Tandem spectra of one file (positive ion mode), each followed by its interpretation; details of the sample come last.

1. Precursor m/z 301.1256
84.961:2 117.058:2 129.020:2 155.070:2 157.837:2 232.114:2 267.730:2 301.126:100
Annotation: Tentative composition C13H18N4NaO3+. This ion alone may not settle the call. tR 1.5 min.

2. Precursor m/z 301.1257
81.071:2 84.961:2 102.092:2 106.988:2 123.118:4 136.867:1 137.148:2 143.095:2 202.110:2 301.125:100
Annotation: Ion formula C12H22NaO7+; adduct and structure open. This ion alone may not settle the call. tR 2.1 min.

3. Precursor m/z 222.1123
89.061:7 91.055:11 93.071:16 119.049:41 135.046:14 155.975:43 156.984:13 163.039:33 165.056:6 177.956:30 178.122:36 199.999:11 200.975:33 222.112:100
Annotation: Fragment formulas: 178.122 C11H16NO+, 163.039 C9H7O3+, 119.049 C8H7O+, 93.071 C7H9+. Ion formula C12H16NO3+; adduct and structure open. tR 1.5 min.

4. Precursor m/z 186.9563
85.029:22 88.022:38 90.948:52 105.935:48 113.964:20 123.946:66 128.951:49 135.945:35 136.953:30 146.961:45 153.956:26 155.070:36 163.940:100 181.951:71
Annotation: Reads as inorganic or metal-containing ion. tR 1.4 min.

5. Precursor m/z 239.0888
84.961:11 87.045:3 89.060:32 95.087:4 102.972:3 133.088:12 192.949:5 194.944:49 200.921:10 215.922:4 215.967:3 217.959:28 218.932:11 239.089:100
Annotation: Tentative composition C10H16NaO5+. This ion alone may not settle the call. tR 1.4 min.

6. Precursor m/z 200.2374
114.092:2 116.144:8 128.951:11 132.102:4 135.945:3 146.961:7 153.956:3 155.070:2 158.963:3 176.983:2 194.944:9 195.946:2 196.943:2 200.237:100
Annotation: Ion formula C13H30N+; adduct and structure open. This scan alone may not settle the call. tR 2.1 min.

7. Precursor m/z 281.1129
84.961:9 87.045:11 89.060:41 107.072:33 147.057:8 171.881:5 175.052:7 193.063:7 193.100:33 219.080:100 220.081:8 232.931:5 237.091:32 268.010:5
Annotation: Tentative formulas, best first: C11H22O6P+ (75% of fragment height). Small ions: 89.060 C4H9O2+, 87.045 C4H7O2+. tR 2.0 min.

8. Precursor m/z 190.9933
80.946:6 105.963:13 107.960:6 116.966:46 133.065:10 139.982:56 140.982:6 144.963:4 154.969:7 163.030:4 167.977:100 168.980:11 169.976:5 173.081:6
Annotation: Reads as inorganic or metal-containing ion. tR 1.7 min.

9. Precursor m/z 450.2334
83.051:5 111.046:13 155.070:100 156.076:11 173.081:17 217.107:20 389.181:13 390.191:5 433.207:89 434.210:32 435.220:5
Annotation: Fragment formulas: 433.207 C20H33O10+, 389.181 C18H29O9+, 217.107 C10H17O5+, 173.081 C8H13O4+, 155.070 C8H11O3+, 111.046 C6H7O2+. [M+NH4]+ of C20H32O10, probably 1,4,7,14,17,20-hexaoxacyclohexacosane-8,13,21,26-tetrone, O=C1CCCCC(=O)OCCOCCOC(=O)CCCCC(=O)OCCOCCO1. Class: Carboxylic acids and derivatives. tR 1.5 min.
Possible structures for C20H32O10 [M+NH4]+ (probability): 1,4,7,14,17,20-hexaoxacyclohexacosane-8,13,21,26-tetrone, O=C1CCCCC(=O)OCCOCCOC(=O)CCCCC(=O)OCCOCCO1 (74%) | other (26%)

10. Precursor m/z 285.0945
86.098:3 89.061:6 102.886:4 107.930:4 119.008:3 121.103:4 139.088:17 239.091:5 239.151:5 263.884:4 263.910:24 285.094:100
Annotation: Mass differences fit CH2O2 to 239.091. Small ions: 121.103 C9H13+, 89.061 C4H9O2+, 86.098 C5H12N+. tR 2.0 min.

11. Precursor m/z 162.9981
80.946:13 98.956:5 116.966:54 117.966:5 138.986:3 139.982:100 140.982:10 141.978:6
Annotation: Reads as inorganic or metal-containing ion. tR 2.0 min.

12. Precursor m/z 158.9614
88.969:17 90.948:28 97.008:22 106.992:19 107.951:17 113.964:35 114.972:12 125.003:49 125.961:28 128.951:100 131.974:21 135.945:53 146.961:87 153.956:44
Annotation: Reads as inorganic or metal-containing ion. tR 1.6 min.

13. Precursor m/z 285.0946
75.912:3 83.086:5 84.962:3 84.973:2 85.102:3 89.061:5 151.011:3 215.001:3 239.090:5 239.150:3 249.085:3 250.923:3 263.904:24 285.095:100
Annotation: Tentative composition C11H18NaO7+. This ion alone may not settle the call. tR 1.6 min.

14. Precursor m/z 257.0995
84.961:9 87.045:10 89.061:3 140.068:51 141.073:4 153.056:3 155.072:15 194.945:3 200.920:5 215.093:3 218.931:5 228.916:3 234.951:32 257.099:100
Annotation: Tentative composition C10H18NaO6+. This ion alone may not settle the call. tR 1.4 min.

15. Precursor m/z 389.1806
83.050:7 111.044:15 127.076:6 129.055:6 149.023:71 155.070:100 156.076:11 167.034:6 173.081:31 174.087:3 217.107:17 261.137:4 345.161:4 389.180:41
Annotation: Fragments: 217.107 C10H17O5+, 173.081 C8H13O4+, 155.070 C8H11O3+, 149.023 C8H5O3+. [M+H]+ of C18H28O9; best candidate, uncertain: 1,4,7,14,17-pentaoxacyclotricosane-8,13,18,23-tetrone, O=C1CCCCC(=O)OCCOC(=O)CCCCC(=O)OCCOCCO1. tR 1.7 min.
Possible structures for C18H28O9 [M+H]+ (probability): 1,4,7,14,17-pentaoxacyclotricosane-8,13,18,23-tetrone, O=C1CCCCC(=O)OCCOC(=O)CCCCC(=O)OCCOCCO1 (65%) | other (35%)

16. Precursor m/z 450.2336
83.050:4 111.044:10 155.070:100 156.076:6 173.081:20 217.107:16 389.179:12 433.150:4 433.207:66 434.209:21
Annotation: Fragments: 433.207 C20H33O10+, 155.070 C8H11O3+. [M+NH4]+ of C20H32O10, probably 1,4,7,14,17,20-hexaoxacyclohexacosane-8,13,21,26-tetrone, O=C1CCCCC(=O)OCCOCCOC(=O)CCCCC(=O)OCCOCCO1. Class: Carboxylic acids and derivatives. tR 1.9 min.
Possible structures for C20H32O10 [M+NH4]+ (probability): 1,4,7,14,17,20-hexaoxacyclohexacosane-8,13,21,26-tetrone, O=C1CCCCC(=O)OCCOCCOC(=O)CCCCC(=O)OCCOCCO1 (74%) | other (26%)

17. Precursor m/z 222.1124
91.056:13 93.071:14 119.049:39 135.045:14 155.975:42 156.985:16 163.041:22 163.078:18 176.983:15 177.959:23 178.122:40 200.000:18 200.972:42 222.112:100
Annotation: Fragment formulas: 178.122 C11H16NO+, 163.041 C9H7O3+, 119.049 C8H7O+. Ion formula C12H16NO3+; adduct and structure open. tR 1.9 min.

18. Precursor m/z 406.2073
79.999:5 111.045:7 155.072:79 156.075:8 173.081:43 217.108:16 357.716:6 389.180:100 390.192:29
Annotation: Main product ions: 389.180 C18H29O9+, 217.108 C10H17O5+, 173.081 C8H13O4+, 155.072 C8H11O3+, 111.045 C6H7O2+. Tentatively 1,4,7,14,17-pentaoxacyclotricosane-8,13,18,23-tetrone, O=C1CCCCC(=O)OCCOC(=O)CCCCC(=O)OCCOCCO1 or a related isomer (C18H28O9, [M+NH4]+). Class: Carboxylic acids and derivatives. tR 2.0 min.
Possible structures for C18H28O9 [M+NH4]+ (probability): 1,4,7,14,17-pentaoxacyclotricosane-8,13,18,23-tetrone, O=C1CCCCC(=O)OCCOC(=O)CCCCC(=O)OCCOCCO1 (38%) | other (62%)

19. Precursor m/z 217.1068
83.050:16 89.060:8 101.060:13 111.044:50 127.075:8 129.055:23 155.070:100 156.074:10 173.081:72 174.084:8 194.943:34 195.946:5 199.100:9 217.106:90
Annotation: Tentative composition C10H17O5+. tR 2.0 min.

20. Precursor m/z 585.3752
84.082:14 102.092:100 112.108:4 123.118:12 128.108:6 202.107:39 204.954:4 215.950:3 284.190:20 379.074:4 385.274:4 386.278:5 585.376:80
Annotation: Fragments: 202.107 C9H16NO4+, 128.108 C7H14NO+, 123.118 C9H15+, 102.092 C5H12NO+, 84.082 C5H10N+. Tentative composition C30H53N2O9+. tR 2.0 min.
Possible structures for C30H52N2O9 [M+H]+ (probability): CC1(C)CC(OC(=O)CCC(=O)OC2CC(C)(C)N(CCOC(=O)CCC(=O)O)C(C)(C)C2)CC(C)(C)N1CCO (in silico) (10%) | other (90%)

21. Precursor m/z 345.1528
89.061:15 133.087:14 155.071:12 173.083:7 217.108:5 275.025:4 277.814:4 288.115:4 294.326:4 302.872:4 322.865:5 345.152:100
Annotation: [M+Na]+ of C14H26O8; best candidate, uncertain: bis[2-(2-hydroxyethoxy)ethyl] hexanedioate, O=C(CCCCC(=O)OCCOCCO)OCCOCCO. This ion alone may not settle the call. tR 1.9 min.

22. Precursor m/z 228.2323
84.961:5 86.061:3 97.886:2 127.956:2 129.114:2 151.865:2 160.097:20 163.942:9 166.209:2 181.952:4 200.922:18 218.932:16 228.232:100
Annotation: Reads as inorganic or metal-containing ion. tR 1.7 min.

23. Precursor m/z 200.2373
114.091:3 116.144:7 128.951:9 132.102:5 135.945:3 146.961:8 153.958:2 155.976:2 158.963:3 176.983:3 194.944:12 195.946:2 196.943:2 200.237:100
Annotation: Tentative composition C13H30N+. This scan alone may not settle the call. tR 1.4 min.

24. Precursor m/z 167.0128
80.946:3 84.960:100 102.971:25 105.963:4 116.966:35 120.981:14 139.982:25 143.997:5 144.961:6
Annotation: Reads as inorganic or metal-containing ion. tR 1.9 min.

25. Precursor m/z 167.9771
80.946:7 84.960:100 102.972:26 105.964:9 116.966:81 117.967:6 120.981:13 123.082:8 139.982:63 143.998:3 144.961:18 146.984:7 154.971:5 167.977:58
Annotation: Reads as inorganic or metal-containing ion. tR 1.9 min.

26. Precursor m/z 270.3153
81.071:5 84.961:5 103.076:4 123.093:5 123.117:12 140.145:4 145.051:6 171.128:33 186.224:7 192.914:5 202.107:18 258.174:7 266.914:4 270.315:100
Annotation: Tentative composition C18H40N+. This scan alone may not settle the call. tR 2.0 min.

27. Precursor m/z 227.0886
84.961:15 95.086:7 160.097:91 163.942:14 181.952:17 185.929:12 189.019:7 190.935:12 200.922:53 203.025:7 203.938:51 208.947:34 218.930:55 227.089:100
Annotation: Reads as inorganic or metal-containing ion. tR 1.5 min.

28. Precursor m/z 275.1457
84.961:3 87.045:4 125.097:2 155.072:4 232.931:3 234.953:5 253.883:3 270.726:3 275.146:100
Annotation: Tentative composition C11H24NaO6+. This ion alone may not settle the call. tR 1.8 min.

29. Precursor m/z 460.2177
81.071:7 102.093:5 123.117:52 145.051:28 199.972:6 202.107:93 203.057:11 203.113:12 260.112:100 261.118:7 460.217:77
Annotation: Main product ions: 260.112 C11H18NO6+, 203.057 C8H11O6+, 202.107 C9H16NO4+, 145.051 C6H9O4+, 123.117 C9H15+, 81.071 C6H9+. Tentative composition C21H34NO10+. tR 2.1 min.
Possible structures for C21H33NO10 [M+H]+ (probability): CC1(C)CC(OC(=O)CCC(=O)O)CC(C)(C)N1CCOC(=O)CCC(=O)OCC(=O)O (in silico) (11%) | other (89%)

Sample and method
Organism or sample type: Homo sapiens
MS platform: Q Exactive
Study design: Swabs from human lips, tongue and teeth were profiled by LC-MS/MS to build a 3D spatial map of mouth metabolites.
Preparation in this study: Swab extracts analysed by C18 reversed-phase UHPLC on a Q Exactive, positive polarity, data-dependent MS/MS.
Method: C18 RP-UHPLC, Q Exactive, positive mode
Material: mouth swab
Data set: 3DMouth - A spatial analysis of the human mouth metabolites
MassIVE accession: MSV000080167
